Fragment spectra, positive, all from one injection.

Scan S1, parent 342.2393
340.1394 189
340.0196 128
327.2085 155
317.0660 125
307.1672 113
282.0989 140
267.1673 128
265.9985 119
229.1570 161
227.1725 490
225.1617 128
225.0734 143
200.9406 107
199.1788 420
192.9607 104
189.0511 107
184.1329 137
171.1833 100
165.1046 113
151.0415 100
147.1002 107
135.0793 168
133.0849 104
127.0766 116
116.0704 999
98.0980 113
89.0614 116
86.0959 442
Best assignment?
Ion C17H32N3O4+, likely [M+H]+ of C17H31N3O4; structure open. Retention time: 152 s.

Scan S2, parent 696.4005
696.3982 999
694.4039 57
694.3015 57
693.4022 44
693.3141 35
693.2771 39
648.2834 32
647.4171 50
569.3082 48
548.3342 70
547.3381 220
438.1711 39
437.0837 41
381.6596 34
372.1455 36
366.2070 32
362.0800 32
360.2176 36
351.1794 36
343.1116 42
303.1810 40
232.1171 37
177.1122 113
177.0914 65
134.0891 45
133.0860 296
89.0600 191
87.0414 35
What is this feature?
Low-mass fragments fit 89.0600 C4H9O2+. Often a marker: 89.0600 (polyethylene glycol unit); isomers are possible. Retention time: 169 s.

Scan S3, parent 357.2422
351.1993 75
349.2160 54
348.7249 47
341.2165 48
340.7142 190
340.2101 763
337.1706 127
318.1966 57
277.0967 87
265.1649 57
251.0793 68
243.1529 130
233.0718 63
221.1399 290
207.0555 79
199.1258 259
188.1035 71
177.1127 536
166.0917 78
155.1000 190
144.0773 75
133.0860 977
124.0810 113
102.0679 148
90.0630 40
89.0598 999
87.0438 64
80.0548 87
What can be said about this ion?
Low-mass fragments fit 89.0598 C4H9O2+, 87.0438 C4H7O2+. Often a marker: 89.0598 (polyethylene glycol unit); isomers are possible. Retention time: 185 s.

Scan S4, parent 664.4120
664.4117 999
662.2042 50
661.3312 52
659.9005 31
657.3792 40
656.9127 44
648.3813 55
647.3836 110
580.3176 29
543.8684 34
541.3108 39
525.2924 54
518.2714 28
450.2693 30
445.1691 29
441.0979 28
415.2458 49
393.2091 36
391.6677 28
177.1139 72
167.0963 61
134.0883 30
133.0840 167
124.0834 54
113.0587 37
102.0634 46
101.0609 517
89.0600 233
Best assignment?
Losses from the precursor: NH3 to 647.3836. Low-mass fragments fit 89.0600 C4H9O2+. Often a marker: 89.0600 (polyethylene glycol unit); isomers are possible. Retention time: 213 s.

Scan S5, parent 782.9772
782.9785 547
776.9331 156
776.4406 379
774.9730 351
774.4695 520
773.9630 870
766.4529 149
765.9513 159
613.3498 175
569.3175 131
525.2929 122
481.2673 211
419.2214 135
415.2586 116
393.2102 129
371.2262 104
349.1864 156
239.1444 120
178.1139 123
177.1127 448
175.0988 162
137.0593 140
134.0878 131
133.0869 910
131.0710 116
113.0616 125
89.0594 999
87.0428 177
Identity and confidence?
Losses from the precursor: NH3 to 765.9513. Low-mass fragments fit 89.0594 C4H9O2+. Often a marker: 89.0594 (polyethylene glycol unit); isomers are possible. Retention time: 213 s.

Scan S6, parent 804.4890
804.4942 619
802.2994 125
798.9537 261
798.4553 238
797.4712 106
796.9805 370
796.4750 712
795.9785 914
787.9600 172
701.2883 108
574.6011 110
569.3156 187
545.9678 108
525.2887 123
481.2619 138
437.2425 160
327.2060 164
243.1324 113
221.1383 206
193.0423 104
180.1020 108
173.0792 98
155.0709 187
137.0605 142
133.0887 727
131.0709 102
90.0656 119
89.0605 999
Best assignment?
Low-mass fragments fit 155.0709 C8H11O3+, 131.0709 C6H11O3+, 89.0605 C4H9O2+. Often a marker: 89.0605 (polyethylene glycol unit); isomers are possible. Retention time: 214 s.

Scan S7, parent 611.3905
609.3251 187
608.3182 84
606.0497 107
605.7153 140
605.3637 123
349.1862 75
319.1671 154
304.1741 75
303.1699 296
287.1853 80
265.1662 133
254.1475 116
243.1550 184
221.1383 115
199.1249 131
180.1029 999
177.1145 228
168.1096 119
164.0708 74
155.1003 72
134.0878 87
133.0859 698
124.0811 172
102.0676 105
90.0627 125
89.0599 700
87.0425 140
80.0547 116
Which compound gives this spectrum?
Low-mass fragments fit 89.0599 C4H9O2+. Often a marker: 89.0599 (polyethylene glycol unit); isomers are possible. Retention time: 234 s.

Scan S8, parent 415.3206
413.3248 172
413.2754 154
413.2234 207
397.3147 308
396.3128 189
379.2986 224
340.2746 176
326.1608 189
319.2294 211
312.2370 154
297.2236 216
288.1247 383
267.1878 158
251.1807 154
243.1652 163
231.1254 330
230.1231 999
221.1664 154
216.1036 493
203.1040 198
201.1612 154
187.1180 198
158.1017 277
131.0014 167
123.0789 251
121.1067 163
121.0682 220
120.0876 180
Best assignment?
Tentative composition C27H43O3+. Much of the strong signal is not assigned to this ion. Retention time: 266 s.

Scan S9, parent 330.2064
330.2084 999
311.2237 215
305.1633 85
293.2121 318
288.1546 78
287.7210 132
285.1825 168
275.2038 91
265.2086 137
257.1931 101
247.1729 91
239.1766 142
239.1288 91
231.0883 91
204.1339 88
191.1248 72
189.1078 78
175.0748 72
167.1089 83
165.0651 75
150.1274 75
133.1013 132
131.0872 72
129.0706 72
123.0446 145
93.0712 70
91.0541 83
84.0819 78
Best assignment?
Low-mass fragments fit 150.1274 C10H16N+, 129.0706 C10H9+, 123.0446 C7H7O2+, 91.0541 C7H7+. Often a marker: 91.0541 (benzyl or tropylium); isomers are possible. Retention time: 289 s.

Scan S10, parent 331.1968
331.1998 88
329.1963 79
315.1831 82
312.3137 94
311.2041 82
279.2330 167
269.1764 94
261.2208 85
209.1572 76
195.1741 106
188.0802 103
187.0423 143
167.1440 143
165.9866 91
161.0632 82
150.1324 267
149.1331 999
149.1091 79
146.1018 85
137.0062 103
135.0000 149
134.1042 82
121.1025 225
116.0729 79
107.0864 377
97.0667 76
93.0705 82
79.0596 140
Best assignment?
Low-mass fragments fit 93.0705 C7H9+. Retention time: 316 s.

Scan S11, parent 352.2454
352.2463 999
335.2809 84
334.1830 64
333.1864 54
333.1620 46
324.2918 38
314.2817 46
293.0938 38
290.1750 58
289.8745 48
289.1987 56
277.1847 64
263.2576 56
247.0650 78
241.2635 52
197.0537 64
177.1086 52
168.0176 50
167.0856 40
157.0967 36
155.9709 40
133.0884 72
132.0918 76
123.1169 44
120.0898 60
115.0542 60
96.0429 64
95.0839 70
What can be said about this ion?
Ion formula C18H35NNaO4+; adduct and structure open. Another ion of the same compound would help confirm this. Retention time: 362 s.

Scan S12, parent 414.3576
412.2272 45
411.4826 54
398.2906 61
397.3506 304
397.3023 166
396.3477 999 C24H46NO3+
396.2981 45
350.3438 150
340.2297 61
294.1423 53
272.1607 41
271.1547 266
177.1307 42
149.1307 47
137.1319 42 C10H17+
135.1178 42
133.1018 110
132.1019 733 C6H14NO2+
97.0659 45
95.0854 41 C7H11+
93.0689 54 C7H9+
89.0607 92
87.1017 48
86.0965 365 C5H12N+
Best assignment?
Tentative composition C24H48NO4+. Another ion of the same compound would help confirm this. Retention time: 392 s.

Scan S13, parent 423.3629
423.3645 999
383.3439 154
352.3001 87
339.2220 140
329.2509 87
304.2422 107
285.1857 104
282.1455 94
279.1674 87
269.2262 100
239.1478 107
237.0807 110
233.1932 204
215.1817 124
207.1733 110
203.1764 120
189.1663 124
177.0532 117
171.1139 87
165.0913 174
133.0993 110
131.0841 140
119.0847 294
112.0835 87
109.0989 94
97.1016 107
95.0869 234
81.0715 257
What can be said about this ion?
Low-mass fragments fit 119.0847 C9H11+, 97.1016 C7H13+. Retention time: 394 s.

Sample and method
Organism: Homo sapiens
Instrument: maXis impact HD
Preparation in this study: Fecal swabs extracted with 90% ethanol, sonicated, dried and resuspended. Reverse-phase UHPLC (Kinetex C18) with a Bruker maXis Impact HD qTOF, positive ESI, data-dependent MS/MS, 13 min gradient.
Material: stool (fecal swab)
Method: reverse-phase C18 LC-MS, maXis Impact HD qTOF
Extract: 90% ethanol-water
Project: American Gut Phase 1 - Metabolomics
